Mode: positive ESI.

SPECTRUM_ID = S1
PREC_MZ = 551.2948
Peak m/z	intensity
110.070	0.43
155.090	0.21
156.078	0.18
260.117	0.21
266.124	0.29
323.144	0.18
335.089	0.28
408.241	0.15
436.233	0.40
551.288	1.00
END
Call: Likely formula C24H38N8O7 ([M+H]+, ion C24H39N8O7+). A better scan would help confirm this. Retention 1.2 min.
Possible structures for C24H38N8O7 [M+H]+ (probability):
  CCC(C)C(NC(=O)CNC(=O)C(CCC(N)=O)NC(=O)C(N)Cc1cnc[nH]1)C(=O)N1CCCC1C(=O)O (in silico), p=6%
  CC(C)CC(NC(=O)CNC(=O)C(CCC(N)=O)NC(=O)C(N)Cc1cnc[nH]1)C(=O)N1CCCC1C(=O)O (in silico), p=4%
  something else, p=90%
Peaks:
  551.288 precursor
  408.241 C16H34N5O7+
  323.144 C13H19N6O4+
  110.070 C5H8N3+

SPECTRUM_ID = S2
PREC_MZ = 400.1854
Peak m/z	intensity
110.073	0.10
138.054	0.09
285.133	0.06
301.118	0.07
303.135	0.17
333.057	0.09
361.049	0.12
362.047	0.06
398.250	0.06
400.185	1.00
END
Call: Composition C19H27N3NaO5+; not identified further. This ion alone may not settle the call. Retention 1.3 min.

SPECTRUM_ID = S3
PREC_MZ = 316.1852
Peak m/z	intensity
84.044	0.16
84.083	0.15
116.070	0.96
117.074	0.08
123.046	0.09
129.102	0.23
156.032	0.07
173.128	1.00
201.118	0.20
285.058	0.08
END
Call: Ion formula probably C14H26N3O5+. Retention 1.6 min.
Possible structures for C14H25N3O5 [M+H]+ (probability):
  Thr-Val-Pro, CC(C)C(NC(=O)C(N)C(C)O)C(=O)N1CCCC1C(=O)O, p=14%
  Ser-Leu-Pro, CC(C)CC(NC(=O)C(N)CO)C(=O)N1CCCC1C(=O)O, p=8%
  Ser-Ile-Pro, CCC(C)C(NC(=O)C(N)CO)C(=O)N1CCCC1C(=O)O, p=8%
  Leu-Ser-Pro, CC(C)CC(N)C(=O)NC(CO)C(=O)N1CCCC1C(=O)O, p=6%
  Val-Thr-Pro, CC(C)C(N)C(=O)NC(C(=O)N1CCCC1C(=O)O)C(C)O, p=5%
  something else, p=59%
Peaks:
  173.128 C8H17N2O2+
  129.102 C6H13N2O+
  116.070 C5H10NO2+
  84.044 C4H6NO+

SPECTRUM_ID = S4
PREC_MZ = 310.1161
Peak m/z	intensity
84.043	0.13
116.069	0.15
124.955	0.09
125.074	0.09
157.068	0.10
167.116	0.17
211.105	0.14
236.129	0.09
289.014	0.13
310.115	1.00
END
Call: Ion formula probably C15H17N3NaO3+. This ion alone may not settle the call. Retention 2.0 min.

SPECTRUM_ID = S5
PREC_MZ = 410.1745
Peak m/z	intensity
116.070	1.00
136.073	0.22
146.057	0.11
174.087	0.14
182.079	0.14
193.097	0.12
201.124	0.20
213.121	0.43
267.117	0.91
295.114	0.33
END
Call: Small ions: 116.070 C5H10NO2+. Candidate ion formulas, none certain: C19H28N3O5S+, score 0.15. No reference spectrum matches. Retention 2.1 min.

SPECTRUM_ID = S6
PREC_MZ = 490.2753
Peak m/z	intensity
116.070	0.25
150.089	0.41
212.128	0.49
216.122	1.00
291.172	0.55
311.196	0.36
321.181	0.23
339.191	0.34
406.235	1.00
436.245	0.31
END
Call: Likely formula C22H39N3O9 ([M+H]+, ion C22H40N3O9+). Retention 2.2 min.
Peaks:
  406.235 C21H32N3O5+ (loss of CH8O4)
  339.191 C17H27N2O5+
  311.196 C16H27N2O4+
  216.122 C10H18NO4+
  212.128 C11H18NO3+
  150.089 C9H12NO+
  116.070 C5H10NO2+

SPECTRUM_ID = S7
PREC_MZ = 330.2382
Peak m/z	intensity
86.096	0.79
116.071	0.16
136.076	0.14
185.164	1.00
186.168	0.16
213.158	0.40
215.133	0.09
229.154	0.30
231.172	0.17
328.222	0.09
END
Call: [M+H]+ of C16H31N3O4; a weak lead is Ile-Val-Val, CCC(C)C(N)C(=O)NC(C(=O)NC(C(=O)O)C(C)C)C(C)C or something close to it. Retention 2.2 min.
Possible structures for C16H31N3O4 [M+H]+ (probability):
  Ile-Val-Val, CCC(C)C(N)C(=O)NC(C(=O)NC(C(=O)O)C(C)C)C(C)C, p=8%
  Leu-Val-Val, CC(C)CC(N)C(=O)NC(C(=O)NC(C(=O)O)C(C)C)C(C)C, p=6%
  something else, p=86%
Peaks:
  231.172 C14H21N3+•
  229.154 C11H21N2O3+
  213.158 C11H21N2O2+
  185.164 C10H21N2O+
  116.071 C5H10NO2+
  86.096 C5H12N+

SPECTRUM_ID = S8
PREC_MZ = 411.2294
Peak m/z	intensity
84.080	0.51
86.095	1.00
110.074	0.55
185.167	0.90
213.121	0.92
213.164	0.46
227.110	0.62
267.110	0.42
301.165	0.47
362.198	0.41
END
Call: Small ions: 86.095 C5H12N+, 84.080 C5H10N+. Commonly read as 86.095 (leucine or isoleucine immonium), 84.080 (lysine or pipecolate immonium), though other structures fit. Formula: undetermined. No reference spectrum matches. Retention 2.3 min.

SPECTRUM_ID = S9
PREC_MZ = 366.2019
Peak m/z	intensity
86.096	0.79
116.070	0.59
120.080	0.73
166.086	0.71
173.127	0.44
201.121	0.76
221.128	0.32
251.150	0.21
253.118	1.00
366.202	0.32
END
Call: Ion formula probably C18H28N3O5+. Retention 2.4 min.
Possible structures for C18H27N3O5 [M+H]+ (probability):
  Leu-Ser-Phe, CC(C)CC(N)C(=O)NC(CO)C(=O)NC(Cc1ccccc1)C(=O)O, p=19%
  Ser-Leu-Phe, CC(C)CC(NC(=O)C(N)CO)C(=O)NC(Cc1ccccc1)C(=O)O, p=15%
  Ile-Ser-Phe, CCC(C)C(N)C(=O)NC(CO)C(=O)NC(Cc1ccccc1)C(=O)O, p=10%
  Ser-Ile-Phe, CCC(C)C(NC(=O)C(N)CO)C(=O)NC(Cc1ccccc1)C(=O)O, p=6%
  CC(C)CC(NC(=O)C(O)CN)C(=O)NC(Cc1ccccc1)C(=O)O, p=4%
  something else, p=46%
Peaks:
  366.202 precursor
  253.118 C12H17N2O4+
  251.150 C14H21NO3+•
  221.128 C12H17N2O2+
  201.121 C9H17N2O3+
  173.127 C8H17N2O2+
  166.086 C9H12NO2+
  116.070 C5H10NO2+
  86.096 C5H12N+

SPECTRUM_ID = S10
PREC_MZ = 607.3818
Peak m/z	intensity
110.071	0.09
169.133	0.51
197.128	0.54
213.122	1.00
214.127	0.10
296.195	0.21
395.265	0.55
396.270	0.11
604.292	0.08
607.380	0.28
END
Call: [M+H]+ of C30H50N6O7; a weak lead is CC(C)C(NC(=O)C1CCCN1)C(=O)NC(C(=O)NC(C(=O)N1CCCC1C(=O)N1CCCC1C(=O)O)C(C)C)C(C)C or something close to it. Retention 2.5 min.
Possible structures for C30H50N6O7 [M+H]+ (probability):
  CC(C)C(NC(=O)C1CCCN1)C(=O)NC(C(=O)NC(C(=O)N1CCCC1C(=O)N1CCCC1C(=O)O)C(C)C)C(C)C, p=61%
  CC(C)C(N)C(=O)N1CCCC1C(=O)NC(C(=O)NC(C(=O)N1CCCC1C(=O)N1CCCC1C(=O)O)C(C)C)C(C)C (in silico), p=4%
  something else, p=35%
Peaks:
  607.380 precursor
  296.195 C15H26N3O3+
  213.122 C10H17N2O3+
  197.128 C10H17N2O2+
  169.133 C9H17N2O+
  110.071 C5H8N3+

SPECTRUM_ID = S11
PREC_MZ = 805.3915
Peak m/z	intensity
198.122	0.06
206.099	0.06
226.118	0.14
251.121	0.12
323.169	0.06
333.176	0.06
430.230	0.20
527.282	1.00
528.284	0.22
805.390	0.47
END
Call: Likely formula C37H56N8O10S ([M+H]+, ion C37H57N8O10S+). Retention 2.5 min.
Possible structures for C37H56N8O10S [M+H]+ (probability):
  CSCCC(N)C(=O)NC(Cc1ccccc1)C(=O)N1CCCC1C(=O)N1CCCC1C(=O)NC(CCC(N)=O)C(=O)NC(CO)C(=O)NC(C(=O)O)C(C)C (in silico), p=19%
  something else, p=81%
Peaks:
  805.390 precursor
  226.118 C10H16N3O3+
  198.122 C9H16N3O2+

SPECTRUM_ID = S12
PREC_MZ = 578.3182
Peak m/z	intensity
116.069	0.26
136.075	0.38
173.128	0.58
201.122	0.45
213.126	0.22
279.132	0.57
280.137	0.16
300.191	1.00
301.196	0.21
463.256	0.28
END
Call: Likely formula C28H43N5O8 ([M+H]+, ion C28H44N5O8+). Retention 2.5 min.
Possible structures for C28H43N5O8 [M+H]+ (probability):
  CC(C)CC(NC(=O)C(N)CO)C(=O)NC(C(=O)NC(Cc1ccc(O)cc1)C(=O)N1CCCC1C(=O)O)C(C)C (in silico), p=10%
  something else, p=90%
Peaks:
  300.191 C14H26N3O4+
  279.132 C14H19N2O4+
  213.126 C15H17O+
  201.122 C9H17N2O3+
  173.128 C8H17N2O2+
  136.075 C8H10NO+

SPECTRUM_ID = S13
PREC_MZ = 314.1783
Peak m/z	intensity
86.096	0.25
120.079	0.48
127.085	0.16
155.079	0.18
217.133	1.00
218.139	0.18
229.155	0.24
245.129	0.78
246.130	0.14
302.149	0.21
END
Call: Small ions: 86.096 C5H12N+. Commonly read as 86.096 (leucine or isoleucine immonium), though other structures fit. Formula: undetermined. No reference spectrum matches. Retention 2.6 min.

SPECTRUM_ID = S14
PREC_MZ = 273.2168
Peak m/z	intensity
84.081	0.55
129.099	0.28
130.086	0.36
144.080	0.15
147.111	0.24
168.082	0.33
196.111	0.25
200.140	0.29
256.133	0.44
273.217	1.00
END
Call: Likely formula C14H28N2O3 ([M+H]+, ion C14H29N2O3+). Retention 2.7 min.

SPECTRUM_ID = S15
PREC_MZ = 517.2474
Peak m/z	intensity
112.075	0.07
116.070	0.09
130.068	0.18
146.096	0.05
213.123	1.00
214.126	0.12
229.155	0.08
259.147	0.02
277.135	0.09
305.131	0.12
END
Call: Small ions: 146.096 C10H12N+, 116.070 C5H10NO2+. Formula: undetermined. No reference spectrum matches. Retention 2.7 min.

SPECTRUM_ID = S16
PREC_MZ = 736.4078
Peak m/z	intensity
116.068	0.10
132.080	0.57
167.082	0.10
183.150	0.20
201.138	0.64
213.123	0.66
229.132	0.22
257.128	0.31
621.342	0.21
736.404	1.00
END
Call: Small ions: 132.080 C9H10N+. Formula: undetermined. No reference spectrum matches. Retention 2.7 min.

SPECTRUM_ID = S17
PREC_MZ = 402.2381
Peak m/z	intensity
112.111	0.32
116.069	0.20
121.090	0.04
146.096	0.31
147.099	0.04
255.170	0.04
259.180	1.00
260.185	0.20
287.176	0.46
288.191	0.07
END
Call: Small ions: 146.096 C10H12N+, 112.111 C7H14N+. Formula: undetermined. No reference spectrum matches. Retention 2.9 min.

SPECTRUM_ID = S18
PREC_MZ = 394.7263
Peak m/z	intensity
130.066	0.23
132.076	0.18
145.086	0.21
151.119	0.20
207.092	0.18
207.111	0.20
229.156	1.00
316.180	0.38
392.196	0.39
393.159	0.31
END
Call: Formula: undetermined. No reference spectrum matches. Retention 2.9 min.

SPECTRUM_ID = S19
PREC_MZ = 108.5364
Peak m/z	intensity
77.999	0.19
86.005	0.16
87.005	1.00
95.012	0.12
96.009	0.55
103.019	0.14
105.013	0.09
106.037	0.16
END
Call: Formula: undetermined. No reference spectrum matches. Retention 5.3 min.

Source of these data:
Source given for the study: Homo sapiens
Acquired on: maXis
Study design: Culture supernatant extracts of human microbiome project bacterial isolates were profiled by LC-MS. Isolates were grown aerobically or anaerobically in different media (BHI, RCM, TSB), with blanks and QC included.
Extract: SPE, 100% methanol elution
Strain: Porphyromonas sp. W7784
Medium: tryptic soy broth
Setting: anaerobic
Material: culture supernatant
Method: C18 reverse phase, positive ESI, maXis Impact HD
Data set: HMP cultures full set
Keywords: bacteria, cultures, gut
Repository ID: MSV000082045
